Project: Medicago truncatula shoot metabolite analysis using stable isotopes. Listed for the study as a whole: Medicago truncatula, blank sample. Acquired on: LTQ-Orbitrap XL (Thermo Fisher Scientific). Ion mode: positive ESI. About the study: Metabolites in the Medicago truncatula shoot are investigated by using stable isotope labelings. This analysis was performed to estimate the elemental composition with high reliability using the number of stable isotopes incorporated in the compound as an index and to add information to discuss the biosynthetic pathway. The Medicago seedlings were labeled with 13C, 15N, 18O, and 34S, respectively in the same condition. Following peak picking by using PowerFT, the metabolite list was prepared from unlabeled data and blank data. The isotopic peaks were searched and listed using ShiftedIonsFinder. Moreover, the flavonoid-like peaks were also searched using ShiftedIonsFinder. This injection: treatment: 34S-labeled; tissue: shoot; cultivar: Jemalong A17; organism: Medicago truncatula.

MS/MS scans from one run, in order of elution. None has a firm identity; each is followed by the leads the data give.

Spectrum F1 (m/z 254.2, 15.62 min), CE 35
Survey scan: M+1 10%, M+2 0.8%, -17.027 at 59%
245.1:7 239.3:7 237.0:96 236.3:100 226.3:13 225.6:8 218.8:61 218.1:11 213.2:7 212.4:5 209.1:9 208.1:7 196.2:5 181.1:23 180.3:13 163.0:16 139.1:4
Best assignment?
Ion formula probably C10H24NO6+. The call may need more than this one scan.

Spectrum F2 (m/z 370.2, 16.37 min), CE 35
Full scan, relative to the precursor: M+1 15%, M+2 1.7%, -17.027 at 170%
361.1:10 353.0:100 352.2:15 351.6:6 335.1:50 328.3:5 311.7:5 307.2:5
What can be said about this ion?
Ion formula probably C14H28NO10+. The call may need more than this one scan.

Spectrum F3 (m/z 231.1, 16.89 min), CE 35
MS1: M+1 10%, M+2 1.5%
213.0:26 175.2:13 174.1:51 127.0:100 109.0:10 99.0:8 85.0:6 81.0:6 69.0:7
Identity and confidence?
Ion formula probably C9H11O7+. The call may need more than this one scan.

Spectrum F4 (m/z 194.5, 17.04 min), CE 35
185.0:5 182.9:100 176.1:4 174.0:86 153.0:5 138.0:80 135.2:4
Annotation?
Likely multiply charged ion. Another ion of the same compound would help confirm this. Estimated probability 0.90. The spectrum may be mixed.

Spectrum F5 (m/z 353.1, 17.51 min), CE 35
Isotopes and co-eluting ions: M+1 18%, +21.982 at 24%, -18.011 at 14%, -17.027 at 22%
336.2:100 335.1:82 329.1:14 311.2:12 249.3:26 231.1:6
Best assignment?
Ion formula probably C16H21N2O7+. The call may need more than this one scan.

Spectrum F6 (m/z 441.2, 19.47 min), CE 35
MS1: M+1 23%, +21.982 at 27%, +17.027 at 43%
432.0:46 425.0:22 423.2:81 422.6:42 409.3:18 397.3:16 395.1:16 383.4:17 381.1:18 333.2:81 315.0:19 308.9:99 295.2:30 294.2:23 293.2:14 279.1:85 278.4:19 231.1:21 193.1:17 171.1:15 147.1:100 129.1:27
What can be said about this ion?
Ion formula probably C20H33N4O7+. The call may need more than this one scan.

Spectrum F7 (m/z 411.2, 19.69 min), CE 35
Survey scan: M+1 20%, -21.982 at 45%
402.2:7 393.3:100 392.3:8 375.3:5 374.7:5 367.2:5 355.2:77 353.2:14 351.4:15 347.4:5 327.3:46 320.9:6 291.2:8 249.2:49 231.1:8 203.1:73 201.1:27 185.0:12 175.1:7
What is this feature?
Ion formula probably C19H32NaO8+. The call may need more than this one scan.

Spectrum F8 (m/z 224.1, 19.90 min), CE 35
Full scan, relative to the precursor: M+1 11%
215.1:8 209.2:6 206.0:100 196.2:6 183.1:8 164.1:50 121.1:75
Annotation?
Ion formula probably C11H14NO4+. The call may need more than this one scan.

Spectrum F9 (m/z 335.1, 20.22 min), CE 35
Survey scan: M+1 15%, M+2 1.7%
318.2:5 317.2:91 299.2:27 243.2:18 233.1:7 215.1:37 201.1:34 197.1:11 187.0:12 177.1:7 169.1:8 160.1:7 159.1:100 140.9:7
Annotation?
Ion formula probably C14H23O9+. The call may need more than this one scan.

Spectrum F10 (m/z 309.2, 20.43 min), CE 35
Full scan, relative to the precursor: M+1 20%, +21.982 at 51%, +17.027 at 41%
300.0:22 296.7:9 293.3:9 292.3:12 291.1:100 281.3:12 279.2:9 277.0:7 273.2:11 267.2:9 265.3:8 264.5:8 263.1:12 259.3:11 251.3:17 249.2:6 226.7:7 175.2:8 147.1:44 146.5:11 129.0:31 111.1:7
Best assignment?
Ion formula probably C14H29O7+. The call may need more than this one scan.

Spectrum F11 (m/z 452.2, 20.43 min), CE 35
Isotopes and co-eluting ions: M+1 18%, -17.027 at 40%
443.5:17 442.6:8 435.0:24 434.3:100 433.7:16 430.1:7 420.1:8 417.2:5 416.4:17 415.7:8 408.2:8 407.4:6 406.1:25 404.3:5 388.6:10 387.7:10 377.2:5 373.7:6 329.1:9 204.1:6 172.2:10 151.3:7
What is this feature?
Ion formula probably C19H34NO11+. The call may need more than this one scan.

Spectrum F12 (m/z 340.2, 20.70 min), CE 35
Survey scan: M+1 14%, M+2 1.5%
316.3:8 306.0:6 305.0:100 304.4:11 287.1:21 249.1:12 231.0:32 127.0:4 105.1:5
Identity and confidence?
Ion formula probably C13H26NO9+. The call may need more than this one scan.

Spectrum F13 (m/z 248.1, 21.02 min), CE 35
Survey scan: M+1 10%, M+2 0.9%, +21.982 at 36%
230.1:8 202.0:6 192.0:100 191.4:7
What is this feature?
Ion formula probably C10H18NO6+. The call may need more than this one scan.

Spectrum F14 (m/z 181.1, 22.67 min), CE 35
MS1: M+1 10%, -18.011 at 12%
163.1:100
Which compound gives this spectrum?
Ion formula probably C11H17O2+. The call may need more than this one scan.

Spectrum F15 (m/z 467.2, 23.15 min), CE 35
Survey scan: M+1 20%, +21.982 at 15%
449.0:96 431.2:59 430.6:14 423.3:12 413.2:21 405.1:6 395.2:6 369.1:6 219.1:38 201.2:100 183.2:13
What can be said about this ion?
Ion formula probably C22H35N4O7+. The call may need more than this one scan.
